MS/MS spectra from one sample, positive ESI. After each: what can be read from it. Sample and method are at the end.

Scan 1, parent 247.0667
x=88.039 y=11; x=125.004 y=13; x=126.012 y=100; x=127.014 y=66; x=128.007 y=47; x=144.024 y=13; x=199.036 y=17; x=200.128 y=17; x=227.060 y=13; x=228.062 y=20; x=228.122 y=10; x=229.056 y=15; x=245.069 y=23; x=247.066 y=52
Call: Precursor loses H2O to 229.056, HF to 227.060. Low-mass fragments fit 88.039 C3H6NO2+. Eluted at 42 s.

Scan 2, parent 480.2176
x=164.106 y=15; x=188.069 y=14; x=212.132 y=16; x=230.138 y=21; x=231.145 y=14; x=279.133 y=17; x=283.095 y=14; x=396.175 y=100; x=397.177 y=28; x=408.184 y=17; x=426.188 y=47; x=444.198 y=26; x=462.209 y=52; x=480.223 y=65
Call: Precursor loses H2O to 462.209, 2 H2O to 444.198, 3 H2O to 426.188. Eluted at 129 s.

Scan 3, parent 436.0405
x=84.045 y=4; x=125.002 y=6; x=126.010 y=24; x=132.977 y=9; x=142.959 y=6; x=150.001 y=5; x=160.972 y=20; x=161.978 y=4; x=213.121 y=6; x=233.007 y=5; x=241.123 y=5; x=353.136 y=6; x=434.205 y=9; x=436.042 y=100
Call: Low-mass fragments fit 84.045 C4H6NO+. Eluted at 134 s.

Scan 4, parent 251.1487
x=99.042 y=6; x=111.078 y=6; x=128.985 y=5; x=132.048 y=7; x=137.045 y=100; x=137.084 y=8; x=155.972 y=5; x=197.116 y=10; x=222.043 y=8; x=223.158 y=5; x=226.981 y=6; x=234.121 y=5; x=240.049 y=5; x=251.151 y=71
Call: Likely formula C12H18N4O2 ([M+H]+, ion C12H19N4O2+). Likely class: Carboxylic acids and derivatives. A better scan would help confirm this. Confidence 0.75. Eluted at 72 s.
Fragment ions: m/z 137.045 C5H5N4O+; m/z 251.151 C12H19N4O2+ (precursor)
Candidates for C12H18N4O2 [M+H]+, with the chance of each: Cyclo(histidyl-leucyl), CC(C)CC1NC(=O)C(Cc2cnc[nH]2)NC1=O (0.30); something else (0.70)

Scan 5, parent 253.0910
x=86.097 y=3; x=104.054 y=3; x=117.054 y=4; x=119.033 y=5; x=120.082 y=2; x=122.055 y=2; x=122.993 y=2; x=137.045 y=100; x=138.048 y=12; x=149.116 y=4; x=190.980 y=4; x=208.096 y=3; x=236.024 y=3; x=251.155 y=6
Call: Ion formula probably C10H13N4O4+. A better scan would help confirm this. Confidence 0.64. Eluted at 67 s.
Fragment ions: m/z 117.054 C5H9O3+; m/z 119.033 C4H7O4+; m/z 137.045 C5H5N4O+
Candidates for C10H12N4O4 [M+H]+, with the chance of each: Deoxyinosine, O=c1[nH]cnc2c1ncn2C1CC(O)C(CO)O1 (0.20); something else (0.80)

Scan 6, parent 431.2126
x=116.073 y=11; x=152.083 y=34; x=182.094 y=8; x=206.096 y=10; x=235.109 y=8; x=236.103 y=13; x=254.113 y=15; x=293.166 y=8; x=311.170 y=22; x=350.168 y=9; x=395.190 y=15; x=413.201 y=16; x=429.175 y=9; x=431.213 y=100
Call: Precursor loses H2O to 413.201, 2 H2O to 395.190. Eluted at 122 s.

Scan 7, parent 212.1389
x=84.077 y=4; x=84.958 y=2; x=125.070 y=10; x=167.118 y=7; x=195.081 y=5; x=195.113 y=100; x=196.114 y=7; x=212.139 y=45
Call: Ion formula C10H18N3O2+; adduct and structure open. A better scan would help confirm this. Confidence 0.97. Eluted at 38 s.
Fragment ions: m/z 125.070 C6H9N2O+ loss of C4H9NO; m/z 167.118 C9H15N2O+ loss of CH3NO; m/z 195.113 C10H15N2O2+ loss of NH3; m/z 212.139 C10H18N3O2+ (precursor)
Candidates for C10H17N3O2 [M+H]+, with the chance of each: NCCCC1NC(=O)C2CCCN2C1=O (0.25); something else (0.75)

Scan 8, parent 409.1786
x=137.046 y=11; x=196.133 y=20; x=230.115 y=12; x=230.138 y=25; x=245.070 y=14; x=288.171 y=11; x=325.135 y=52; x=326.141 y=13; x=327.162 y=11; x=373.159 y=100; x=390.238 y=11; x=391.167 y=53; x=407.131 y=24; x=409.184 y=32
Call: Precursor loses H2O to 391.167, 2 H2O to 373.159. Formula candidates: C20H29N2O5S+ (83% of fragment height). Eluted at 54 s.

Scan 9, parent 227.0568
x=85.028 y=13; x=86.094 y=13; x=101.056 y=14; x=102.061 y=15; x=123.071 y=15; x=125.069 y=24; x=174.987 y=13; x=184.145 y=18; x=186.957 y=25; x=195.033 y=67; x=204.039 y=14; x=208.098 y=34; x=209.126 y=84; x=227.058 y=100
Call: Low-mass fragments fit 85.028 C4H5O2+. Eluted at 50 s.

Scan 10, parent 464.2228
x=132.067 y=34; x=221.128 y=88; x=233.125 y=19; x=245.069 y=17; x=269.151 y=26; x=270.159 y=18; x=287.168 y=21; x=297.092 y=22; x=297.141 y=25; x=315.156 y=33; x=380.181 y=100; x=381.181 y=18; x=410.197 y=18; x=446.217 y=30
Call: Likely formula C19H33N3O10 ([M+H]+, ion C19H34N3O10+). A better scan would help confirm this. Confidence 0.72. Eluted at 132 s.
Fragment ions: m/z 132.067 C8H8N2+•; m/z 221.128 C12H17N2O2+; m/z 245.069 C16H9N2O+; m/z 270.159 C16H20N3O+; m/z 297.092 C9H17N2O9+; m/z 315.156 C14H23N2O6+; m/z 380.181 C18H26N3O6+ loss of CH8O4

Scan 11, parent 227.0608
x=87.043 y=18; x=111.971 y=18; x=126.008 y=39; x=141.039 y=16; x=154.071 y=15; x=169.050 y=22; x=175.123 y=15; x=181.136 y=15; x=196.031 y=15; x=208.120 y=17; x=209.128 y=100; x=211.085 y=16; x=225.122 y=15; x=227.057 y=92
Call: Unassigned. Eluted at 51 s.

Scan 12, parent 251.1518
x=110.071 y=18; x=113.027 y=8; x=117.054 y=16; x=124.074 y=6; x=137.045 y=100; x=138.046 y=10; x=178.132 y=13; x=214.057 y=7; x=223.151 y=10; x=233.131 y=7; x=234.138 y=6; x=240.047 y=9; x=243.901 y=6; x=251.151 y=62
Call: Likely formula C12H18N4O2 ([M+H]+, ion C12H19N4O2+). Likely class: Carboxylic acids and derivatives. A better scan would help confirm this. Confidence 0.77. Eluted at 70 s.
Fragment ions: m/z 110.071 C5H8N3+; m/z 137.045 C5H5N4O+; m/z 178.132 C10H16N3+ loss of C2H3NO2; m/z 251.151 C12H19N4O2+ (precursor)
Candidates for C12H18N4O2 [M+H]+, with the chance of each: Cyclo(histidyl-leucyl), CC(C)CC1NC(=O)C(Cc2cnc[nH]2)NC1=O (0.30); something else (0.70)

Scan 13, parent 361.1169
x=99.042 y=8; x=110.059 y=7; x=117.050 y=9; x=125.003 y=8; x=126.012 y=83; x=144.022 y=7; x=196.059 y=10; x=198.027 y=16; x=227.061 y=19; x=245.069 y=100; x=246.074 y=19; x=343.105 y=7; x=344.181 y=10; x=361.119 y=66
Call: Formula candidates: C19H16F3N2O2+ (88% of fragment height). If right, neutral C19H15F3N2O2, [M+H]+. Under C19H16F3N2O2+: main product ions: 343.105 C19H14F3N2O+, 245.069 C16H9N2O+, 196.059 C7H9F3NO2+, 117.050 C6H7F2+, 110.059 C6H8NO+, 99.042 C3H6F3+. Eluted at 121 s.

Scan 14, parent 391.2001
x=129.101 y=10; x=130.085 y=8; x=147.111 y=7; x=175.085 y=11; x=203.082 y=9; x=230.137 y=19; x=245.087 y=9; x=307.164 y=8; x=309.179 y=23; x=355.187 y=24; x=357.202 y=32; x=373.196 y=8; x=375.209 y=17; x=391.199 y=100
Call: Likely formula C19H26N4O5 ([M+H]+, ion C19H27N4O5+). Confidence 0.77. Eluted at 133 s.
Fragment ions: m/z 129.101 C6H13N2O+; m/z 175.085 C10H11N2O+; m/z 203.082 C11H11N2O2+; m/z 245.087 C8H13N4O5+; m/z 307.164 C16H23N2O4+ loss of C3H4N2O; m/z 309.179 C16H25N2O4+ loss of C3H2N2O
Candidates for C19H26N4O5 [M+H]+, with the chance of each: NCCCCC(NC(=O)CC1NC(=O)C(Cc2ccccc2)NC1=O)C(=O)O (in silico) (0.15); something else (0.85)

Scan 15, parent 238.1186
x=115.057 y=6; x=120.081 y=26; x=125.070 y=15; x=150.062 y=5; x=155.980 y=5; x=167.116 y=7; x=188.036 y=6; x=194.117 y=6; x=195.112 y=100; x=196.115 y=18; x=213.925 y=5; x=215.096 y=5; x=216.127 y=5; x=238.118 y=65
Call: Precursor loses HNCO to 195.112. Formula candidates: C11H16N3O3+ (43% of fragment height). If right, neutral C11H15N3O3, [M+H]+. Under C11H16N3O3+: main product ions: 195.112 C10H15N2O2+, 125.070 C6H9N2O+, 120.081 C8H10N+. Eluted at 119 s.

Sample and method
Organism or sample type: Homo sapiens
Mass spectrometer: maXis
Study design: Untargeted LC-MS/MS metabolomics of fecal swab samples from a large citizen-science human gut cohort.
Material: feces
Clinical group: unhealthy (not otherwise specified)
Extract: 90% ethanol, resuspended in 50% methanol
Data set: AmericanGut3K dataset
Repository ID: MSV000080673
